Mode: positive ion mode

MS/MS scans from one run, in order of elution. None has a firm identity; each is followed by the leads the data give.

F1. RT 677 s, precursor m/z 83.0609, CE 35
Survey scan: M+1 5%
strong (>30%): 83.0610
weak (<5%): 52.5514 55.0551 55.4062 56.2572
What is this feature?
Tentative composition C4H7N2+. Another ion of the same compound would help confirm this.

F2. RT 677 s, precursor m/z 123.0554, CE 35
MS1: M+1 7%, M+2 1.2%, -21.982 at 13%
strong (>30%): 123.0555 [C6H7N2O+ precursor]
medium (5-30%): 80.0500 [C5H6N+ loss of HNCO]
weak (<5%): 81.0706 95.0861 96.0447 [C5H6NO+ loss of HCN] 105.0742 106.0292 [C6H4NO+ loss of NH3]
Annotation?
[M+H]+ of C6H6N2O; a weak lead is Nicotinamide, NC(=O)c1cccnc1 or something close to it. Likely class: Pyridines and derivatives.
Candidates for C6H6N2O [M+H]+, with the chance of each: Nicotinamide, NC(=O)c1cccnc1 44% | Isonicotinamide, NC(=O)c1ccncc1 5% | not listed 51%

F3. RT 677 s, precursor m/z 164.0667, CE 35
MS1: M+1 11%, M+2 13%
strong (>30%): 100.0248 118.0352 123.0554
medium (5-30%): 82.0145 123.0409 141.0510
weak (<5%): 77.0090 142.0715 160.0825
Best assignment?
Probably not a sample metabolite as such: magnesium adduct ion, MgC6H10N3O+.

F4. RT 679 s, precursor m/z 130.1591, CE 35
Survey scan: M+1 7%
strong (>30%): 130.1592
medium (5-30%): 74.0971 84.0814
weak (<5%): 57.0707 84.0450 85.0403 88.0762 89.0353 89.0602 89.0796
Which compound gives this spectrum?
Ion formula C8H20N+; adduct and structure open.

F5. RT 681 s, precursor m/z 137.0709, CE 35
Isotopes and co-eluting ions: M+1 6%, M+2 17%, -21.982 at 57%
strong (>30%): 137.0711 [C7H9N2O+ precursor]
weak (<5%): 81.0709 [C6H9+ loss of CN2O] 92.9738 94.0657 [C6H8N+ loss of HNCO] 95.0609 [C5H7N2+ loss of C2H2O] 95.0861 96.0448 [C5H6NO+ loss of C2H3N] 109.1020 110.0607 [C6H8NO+ loss of HCN]
What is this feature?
Likely 1-Methylnicotinamide, C[n+]1cccc(C(N)=O)c1 (C7H9N2O, [M]+). Likely class: Pyridines and derivatives.
Candidates for C7H9N2O [M]+, with the chance of each: 1-Methylnicotinamide, C[n+]1cccc(C(N)=O)c1 86% | not listed 14%

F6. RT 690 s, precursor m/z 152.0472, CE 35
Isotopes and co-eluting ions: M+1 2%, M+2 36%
strong (>30%): 152.0473 [C6H11KNO+ precursor]
medium (5-30%): 58.0659 [C3H8N+ loss of C3H3KO] 59.0737
weak (<5%): 111.0555 124.0760 134.0602 134.0965 135.0553
Best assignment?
Tentatively Caprolactam, OC1=NCCCCC1 (C6H11NO, [M+K]+). Another ion of the same compound would help confirm this.

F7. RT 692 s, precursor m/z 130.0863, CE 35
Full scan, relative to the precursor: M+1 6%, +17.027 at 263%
strong (>30%): 84.0813 [C5H10N+ loss of CH2O2] 130.0864 [C6H12NO2+ precursor]
What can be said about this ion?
Likely formula C6H11NO2 ([M+H]+, ion C6H12NO2+).
Candidates for C6H11NO2 [M+H]+, with the chance of each: Pipecolic acid, O=C(O)C1CCCCN1 10% | not listed 90%

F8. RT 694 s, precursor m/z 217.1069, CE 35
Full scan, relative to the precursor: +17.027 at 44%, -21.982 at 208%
strong (>30%): 111.0444 [C6H7O2+] 155.0703 [C8H11O3+ loss of C2H6O2] 173.0810 [C8H13O4+ loss of C2H4O] 217.1076 [C10H17O5+ precursor]
medium (5-30%): 83.0498 [C5H7O+] 89.0604 [C4H9O2+] 101.0604 [C5H9O2+] 129.0550 [C6H9O3+ loss of C4H8O2] 199.0968 [C10H15O4+ loss of H2O]
weak (<5%): 133.9814
Which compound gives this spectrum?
Tentatively Lactone G (AA-DEG), O=C1CCCCC(=O)OCCOCCO1 (C10H16O5, [M+H]+). A better scan would help confirm this.
Candidates for C10H16O5 [M+H]+, with the chance of each: Lactone G (AA-DEG), O=C1CCCCC(=O)OCCOCCO1 58% | not listed 42%
